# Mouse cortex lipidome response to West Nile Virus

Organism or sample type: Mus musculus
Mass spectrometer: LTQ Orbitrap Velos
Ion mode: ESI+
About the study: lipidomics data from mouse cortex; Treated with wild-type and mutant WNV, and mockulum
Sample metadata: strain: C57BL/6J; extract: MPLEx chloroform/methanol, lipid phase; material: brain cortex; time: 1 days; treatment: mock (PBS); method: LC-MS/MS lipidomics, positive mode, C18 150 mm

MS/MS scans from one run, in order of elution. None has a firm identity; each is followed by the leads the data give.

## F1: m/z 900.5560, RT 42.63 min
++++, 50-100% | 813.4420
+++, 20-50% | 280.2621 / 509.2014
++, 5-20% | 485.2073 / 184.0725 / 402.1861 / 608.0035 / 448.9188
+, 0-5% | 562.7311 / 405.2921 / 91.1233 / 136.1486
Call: Ion formula probably C47H83NO13P+. This ion alone may not settle the call.

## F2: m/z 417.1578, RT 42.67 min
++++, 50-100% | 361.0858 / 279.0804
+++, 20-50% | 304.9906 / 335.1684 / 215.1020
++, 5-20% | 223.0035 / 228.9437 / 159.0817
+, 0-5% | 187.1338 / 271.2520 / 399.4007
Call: Ion formula probably C19H31O6P2+. A better scan would help confirm this.

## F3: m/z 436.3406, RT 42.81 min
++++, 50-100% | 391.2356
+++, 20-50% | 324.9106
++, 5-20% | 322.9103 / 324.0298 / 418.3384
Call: Ion formula probably C26H46NO4+. A better scan would help confirm this. Some main peaks are unassigned, so the spectrum may be mixed.

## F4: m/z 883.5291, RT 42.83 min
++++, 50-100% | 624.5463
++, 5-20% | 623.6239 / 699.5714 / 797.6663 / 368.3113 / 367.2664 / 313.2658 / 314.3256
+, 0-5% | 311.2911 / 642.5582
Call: Likely the lipid PI 38:6 (C47H79O13P, [M+H]+). A better scan would help confirm this.
Peak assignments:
624.5463 C42H72O3+•

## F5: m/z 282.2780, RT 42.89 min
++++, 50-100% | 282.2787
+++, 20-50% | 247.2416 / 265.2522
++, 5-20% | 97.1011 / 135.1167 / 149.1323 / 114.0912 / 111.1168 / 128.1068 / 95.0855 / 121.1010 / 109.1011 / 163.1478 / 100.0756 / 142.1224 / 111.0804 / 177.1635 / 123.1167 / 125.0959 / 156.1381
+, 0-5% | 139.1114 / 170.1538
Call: A weak lead: FA 18:1 amide, C18H35NO, [M+H]+.
Peak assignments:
282.2787 C18H36NO+ precursor
265.2522 C18H33O+
247.2416 C18H31+
170.1538 C10H20NO+
156.1381 C9H18NO+
149.1323 C11H17+
142.1224 C8H16NO+
139.1114 C9H15O+
135.1167 C10H15+
128.1068 C7H14NO+
125.0959 C8H13O+
123.1167 C9H15+
121.1010 C9H13+
114.0912 C6H12NO+
111.1168 C8H15+
111.0804 C7H11O+
109.1011 C8H13+
100.0756 C5H10NO+
97.1011 C7H13+
95.0855 C7H11+

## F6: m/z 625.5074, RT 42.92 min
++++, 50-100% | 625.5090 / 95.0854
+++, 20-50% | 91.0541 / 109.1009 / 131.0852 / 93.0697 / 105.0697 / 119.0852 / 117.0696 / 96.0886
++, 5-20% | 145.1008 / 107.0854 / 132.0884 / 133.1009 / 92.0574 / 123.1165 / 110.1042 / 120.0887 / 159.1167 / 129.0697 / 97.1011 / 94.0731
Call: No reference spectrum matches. Formula: undetermined. Low-mass fragments fit 159.1167 C12H15+, 145.1008 C11H13+, 133.1009 C10H13+, 131.0852 C10H11+, 129.0697 C10H9+, 123.1165 C9H15+, 119.0852 C9H11+, 117.0696 C9H9+, 109.1009 C8H13+, 107.0854 C8H11+, 105.0697 C8H9+, 97.1011 C7H13+, 95.0854 C7H11+, 93.0697 C7H9+, 91.0541 C7H7+. Commonly read as 91.0541 (benzyl or tropylium), though other structures fit.

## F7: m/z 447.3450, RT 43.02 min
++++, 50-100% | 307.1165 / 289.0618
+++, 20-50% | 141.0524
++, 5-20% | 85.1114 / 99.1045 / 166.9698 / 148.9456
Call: Ion formula probably C28H47O4+. A better scan would help confirm this. Some main peaks are unassigned, so the spectrum may be mixed.

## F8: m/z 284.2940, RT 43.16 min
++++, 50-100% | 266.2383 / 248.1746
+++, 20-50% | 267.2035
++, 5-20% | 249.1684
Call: Ion formula probably C18H38NO+. Some main peaks are unassigned, so the spectrum may be mixed.

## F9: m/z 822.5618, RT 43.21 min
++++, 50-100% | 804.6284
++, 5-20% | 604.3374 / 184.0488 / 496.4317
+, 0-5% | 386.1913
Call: Ion formula probably C46H81NO9P+. A better scan would help confirm this. Some main peaks are unassigned, so the spectrum may be mixed.

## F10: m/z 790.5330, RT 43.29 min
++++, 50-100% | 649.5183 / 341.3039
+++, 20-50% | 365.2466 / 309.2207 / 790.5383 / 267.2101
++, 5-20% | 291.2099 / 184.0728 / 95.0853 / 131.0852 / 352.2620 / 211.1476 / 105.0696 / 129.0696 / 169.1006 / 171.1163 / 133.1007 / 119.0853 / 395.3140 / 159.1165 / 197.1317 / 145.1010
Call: Ion formula probably C45H77NO8P+.
Peak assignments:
790.5383 C45H77NO8P+ precursor
649.5183 C43H69O4+
395.3140 C24H43O4+
365.2466 C25H33O2+
341.3039 C21H41O3+
309.2207 C22H29O+
291.2099 C22H27+
267.2101 C20H27+
211.1476 C16H19+
197.1317 C15H17+
184.0728 C5H15NO4P+
171.1163 C13H15+
169.1006 C13H13+
159.1165 C12H15+
145.1010 C11H13+
133.1007 C10H13+
131.0852 C10H11+
129.0696 C10H9+
119.0853 C9H11+
105.0696 C8H9+
95.0853 C7H11+

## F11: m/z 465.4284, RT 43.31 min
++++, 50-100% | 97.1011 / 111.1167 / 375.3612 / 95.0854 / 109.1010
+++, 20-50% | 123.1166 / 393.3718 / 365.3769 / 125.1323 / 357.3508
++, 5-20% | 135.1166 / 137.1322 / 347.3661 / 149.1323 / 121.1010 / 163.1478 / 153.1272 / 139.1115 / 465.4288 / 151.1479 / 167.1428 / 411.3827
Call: Ion formula probably C30H57O3+.
Peak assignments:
465.4288 C30H57O3+ precursor
411.3827 C26H51O3+
393.3718 C26H49O2+
375.3612 C26H47O+
365.3769 C25H49O+
347.3661 C25H47+
167.1428 C11H19O+
163.1478 C12H19+
153.1272 C10H17O+
151.1479 C11H19+
149.1323 C11H17+
139.1115 C9H15O+
137.1322 C10H17+
135.1166 C10H15+
125.1323 C9H17+
123.1166 C9H15+
121.1010 C9H13+
111.1167 C8H15+
109.1010 C8H13+
97.1011 C7H13+
95.0854 C7H11+

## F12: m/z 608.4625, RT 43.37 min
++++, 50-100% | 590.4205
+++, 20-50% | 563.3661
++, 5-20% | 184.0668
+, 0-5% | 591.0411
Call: Ion formula C32H67NO7P+; adduct and structure open. A better scan would help confirm this. Some main peaks are unassigned, so the spectrum may be mixed.

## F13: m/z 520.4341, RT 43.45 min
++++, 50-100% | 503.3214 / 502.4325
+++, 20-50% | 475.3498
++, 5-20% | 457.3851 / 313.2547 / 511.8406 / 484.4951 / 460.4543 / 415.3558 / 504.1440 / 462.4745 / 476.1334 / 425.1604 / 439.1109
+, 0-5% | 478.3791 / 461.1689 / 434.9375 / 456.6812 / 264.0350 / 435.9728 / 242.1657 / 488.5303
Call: Ion formula probably C32H58NO4+. A better scan would help confirm this. Some main peaks are unassigned, so the spectrum may be mixed.

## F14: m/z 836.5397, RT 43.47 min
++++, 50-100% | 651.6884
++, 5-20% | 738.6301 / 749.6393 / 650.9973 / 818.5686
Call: Ion formula probably C46H79NO10P+. A better scan would help confirm this. Some main peaks are unassigned, so the spectrum may be mixed.

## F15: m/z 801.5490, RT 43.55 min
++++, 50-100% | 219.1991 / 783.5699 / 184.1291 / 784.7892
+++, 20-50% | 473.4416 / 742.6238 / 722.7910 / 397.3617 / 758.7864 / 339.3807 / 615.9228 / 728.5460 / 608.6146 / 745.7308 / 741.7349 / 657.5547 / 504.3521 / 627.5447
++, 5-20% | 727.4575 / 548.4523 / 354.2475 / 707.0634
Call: Ion formula probably C48H73N4O6+. This ion alone may not settle the call.
